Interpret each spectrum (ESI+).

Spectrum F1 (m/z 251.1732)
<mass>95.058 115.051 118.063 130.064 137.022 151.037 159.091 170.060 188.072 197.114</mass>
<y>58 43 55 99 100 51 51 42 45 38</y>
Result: Unassigned. Retention time: 5.8 min.

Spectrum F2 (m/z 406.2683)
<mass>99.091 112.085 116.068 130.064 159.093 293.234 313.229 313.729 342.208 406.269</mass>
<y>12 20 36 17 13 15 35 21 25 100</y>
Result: Fragments with one fitting formula: 130.064 C9H8N+, 116.068 C5H10NO2+, 99.091 C5H11N2+. Possible markers: 130.064 (indole methylene). Retention time: 6.1 min.

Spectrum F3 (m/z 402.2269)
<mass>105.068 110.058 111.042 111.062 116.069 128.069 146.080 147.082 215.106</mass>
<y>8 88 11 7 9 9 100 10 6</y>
<ion>"C8H9+" "C6H8NO+" "C6H7O2+" "" "C5H10NO2+" "C6H10NO2+" "C6H12NO3+" "" "C14H15O2+"</ion>
Result: Ion formula probably C23H32NO5+. Retention time: 6.3 min.

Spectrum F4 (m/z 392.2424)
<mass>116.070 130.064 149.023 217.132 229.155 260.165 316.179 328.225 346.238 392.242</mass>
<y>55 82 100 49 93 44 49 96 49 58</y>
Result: Precursor loses CH2O2 to 346.238, CH2O2 + H2O to 328.225. Fragments with one fitting formula: 116.070 C5H10NO2+. Retention time: 6.5 min.

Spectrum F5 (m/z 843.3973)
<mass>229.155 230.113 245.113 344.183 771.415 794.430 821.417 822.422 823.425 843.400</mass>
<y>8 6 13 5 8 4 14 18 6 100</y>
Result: C41H56N8NaO10+; most likely C41H56N8O10 as [M+Na]+. No structure assigned. Another ion of the same compound would help confirm this. Retention time: 6.6 min.

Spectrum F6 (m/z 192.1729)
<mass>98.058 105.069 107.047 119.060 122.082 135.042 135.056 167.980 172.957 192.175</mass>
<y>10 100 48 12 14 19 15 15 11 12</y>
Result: Unassigned. Retention time: 6.7 min.

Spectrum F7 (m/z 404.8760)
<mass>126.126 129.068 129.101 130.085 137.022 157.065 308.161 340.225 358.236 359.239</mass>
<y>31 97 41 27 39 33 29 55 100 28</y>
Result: Fragments with one fitting formula: 126.126 C8H16N+. Retention time: 6.7 min.

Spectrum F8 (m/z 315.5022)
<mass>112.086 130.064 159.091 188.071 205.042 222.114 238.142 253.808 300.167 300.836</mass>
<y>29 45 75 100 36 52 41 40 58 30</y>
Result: Unassigned. Retention time: 6.8 min.

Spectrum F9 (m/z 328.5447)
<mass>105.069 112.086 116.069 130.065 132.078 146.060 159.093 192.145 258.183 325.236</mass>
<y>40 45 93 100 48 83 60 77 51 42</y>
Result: Fragments with one fitting formula: 116.069 C5H10NO2+. Retention time: 6.8 min.

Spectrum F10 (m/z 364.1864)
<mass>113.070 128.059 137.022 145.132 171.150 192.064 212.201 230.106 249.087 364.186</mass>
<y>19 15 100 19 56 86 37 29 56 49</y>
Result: Fragments with one fitting formula: 113.070 C5H9N2O+. Retention time: 7.1 min.

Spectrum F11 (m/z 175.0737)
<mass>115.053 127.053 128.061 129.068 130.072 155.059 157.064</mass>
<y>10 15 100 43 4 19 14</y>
<ion>"C9H7+" "C10H7+" "" "C10H9+" "" "" "C11H9O+"</ion>
Result: Ion formula probably C11H11O2+. This scan alone may not settle the call. Retention time: 7.2 min.

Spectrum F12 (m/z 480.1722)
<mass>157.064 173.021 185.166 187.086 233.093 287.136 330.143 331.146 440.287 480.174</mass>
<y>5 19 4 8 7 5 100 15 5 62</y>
<ion>"C11H9O+" "" "" "C11H11N2O+" "" "" "" "" "" "C23H27N3NaO7+ (precursor)"</ion>
Result: C23H27N3NaO7+; most likely C23H27N3O7 as [M+Na]+. No structure assigned. Likely class: Benzene and substituted derivatives. Another ion of the same compound would help confirm this. Retention time: 7.2 min.

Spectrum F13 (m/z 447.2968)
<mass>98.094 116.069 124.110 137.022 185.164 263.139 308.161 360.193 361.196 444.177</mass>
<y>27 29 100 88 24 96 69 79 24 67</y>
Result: Fragments with one fitting formula: 116.069 C5H10NO2+, 98.094 C6H12N+. Retention time: 7.3 min.

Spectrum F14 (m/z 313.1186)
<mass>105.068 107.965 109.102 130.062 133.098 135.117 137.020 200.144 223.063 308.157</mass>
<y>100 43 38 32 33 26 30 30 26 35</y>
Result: Ion formula probably C17H22KO3+. Another ion of the same compound would help confirm this. Some main peaks are unassigned, so the spectrum may be mixed. Retention time: 7.7 min.

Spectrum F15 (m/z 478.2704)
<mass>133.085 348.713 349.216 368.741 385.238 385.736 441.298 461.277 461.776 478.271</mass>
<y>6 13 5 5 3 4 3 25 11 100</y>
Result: No annotation. Retention time: 7.7 min.

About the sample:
Source: Photorhabdus
Mass spectrometer: impact
Study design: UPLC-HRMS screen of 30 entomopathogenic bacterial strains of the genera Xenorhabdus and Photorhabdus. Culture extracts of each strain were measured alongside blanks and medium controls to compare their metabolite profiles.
Preparation in this study: Bacterial culture extracts analysed by UPLC-HRMS on a Bruker impact QTOF instrument.
Title: Xenorhabdus Photorhabdus GoetheUni
Tags: Xenorhabdus, Photorhabus
Accession: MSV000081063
